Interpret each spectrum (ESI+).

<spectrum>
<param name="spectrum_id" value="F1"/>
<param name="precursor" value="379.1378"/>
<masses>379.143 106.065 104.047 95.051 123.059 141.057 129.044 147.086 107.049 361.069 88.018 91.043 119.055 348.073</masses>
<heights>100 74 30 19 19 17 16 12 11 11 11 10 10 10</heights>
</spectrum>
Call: Fragments with one fitting formula: 106.065 C7H8N+. Eluted at 3.5 min.

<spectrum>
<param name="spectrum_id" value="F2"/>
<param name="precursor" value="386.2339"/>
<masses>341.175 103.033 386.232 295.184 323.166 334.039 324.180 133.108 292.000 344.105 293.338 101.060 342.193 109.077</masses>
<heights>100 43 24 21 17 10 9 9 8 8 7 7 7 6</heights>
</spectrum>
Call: Neutral losses: C2H7N to 341.175. Fragments with one fitting formula: 109.077 C6H9N2+. Eluted at 3.6 min.

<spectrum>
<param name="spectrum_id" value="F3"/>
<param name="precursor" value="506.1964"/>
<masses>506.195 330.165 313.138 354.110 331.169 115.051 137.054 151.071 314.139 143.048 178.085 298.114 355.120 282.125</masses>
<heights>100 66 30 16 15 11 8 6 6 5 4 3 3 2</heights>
<annotation>"C25H32NO10+ (precursor)" "" "" "" "" "" "" "" "" "C10H7O+" "C10H12NO2+" "C10H20NO9+" "" ""</annotation>
</spectrum>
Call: Ion C25H32NO10+, likely [M+H]+ of C25H31NO10; structure open. Eluted at 3.8 min.

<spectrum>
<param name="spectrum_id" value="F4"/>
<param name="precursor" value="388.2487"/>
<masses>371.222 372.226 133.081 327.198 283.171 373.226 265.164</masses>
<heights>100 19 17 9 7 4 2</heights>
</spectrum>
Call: Ion formula C16H38NO9+; adduct and structure open. A better scan would help confirm this. Eluted at 4.0 min.

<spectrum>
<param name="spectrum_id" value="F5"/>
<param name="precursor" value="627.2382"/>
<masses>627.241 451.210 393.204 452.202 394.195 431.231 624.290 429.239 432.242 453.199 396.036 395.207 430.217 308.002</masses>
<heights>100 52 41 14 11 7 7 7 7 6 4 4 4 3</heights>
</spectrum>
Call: Ion formula probably C31H40NaO12+. Eluted at 4.3 min.

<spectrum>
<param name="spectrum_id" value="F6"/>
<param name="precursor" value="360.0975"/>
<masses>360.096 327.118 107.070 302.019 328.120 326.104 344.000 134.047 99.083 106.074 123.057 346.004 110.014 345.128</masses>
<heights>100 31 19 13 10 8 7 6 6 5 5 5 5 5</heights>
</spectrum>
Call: Formula candidates: C17H18N3O4S+ (score 0.14, explains 55%). Fragments with one fitting formula: 107.070 C4H11O3+. Eluted at 4.8 min.

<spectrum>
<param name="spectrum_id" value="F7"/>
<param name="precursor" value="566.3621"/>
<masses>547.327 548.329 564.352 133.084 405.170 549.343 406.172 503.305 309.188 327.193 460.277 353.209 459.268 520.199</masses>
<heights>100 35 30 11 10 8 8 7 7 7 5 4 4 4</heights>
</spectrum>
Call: Ion formula probably C24H54NO13+. What was isolated is the M+2 isotope of that ion. Eluted at 5.5 min.

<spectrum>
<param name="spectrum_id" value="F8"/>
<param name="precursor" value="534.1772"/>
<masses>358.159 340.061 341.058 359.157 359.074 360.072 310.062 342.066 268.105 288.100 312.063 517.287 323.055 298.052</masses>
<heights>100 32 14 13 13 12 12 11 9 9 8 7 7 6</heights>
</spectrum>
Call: Formula candidates: C26H32NO9S+ (score 0.25, explains 96%). Eluted at 5.8 min.

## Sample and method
Source: Homo sapiens
Acquired on: micrOTOF-Q II
Material: blood
Extract: acetonitrile-methanol (1:1)
Method: reverse phase C18, ESI positive, micrOTOF-Q II
Clinical group: COVID-19 (SARS-CoV-2), hospitalized
Dataset: Randomized clinical trial for the treatment of moderate to severe cases of the disease caused by the new coronavirus-2019 with chloroquine and placebo versus chloroquine and colchicine
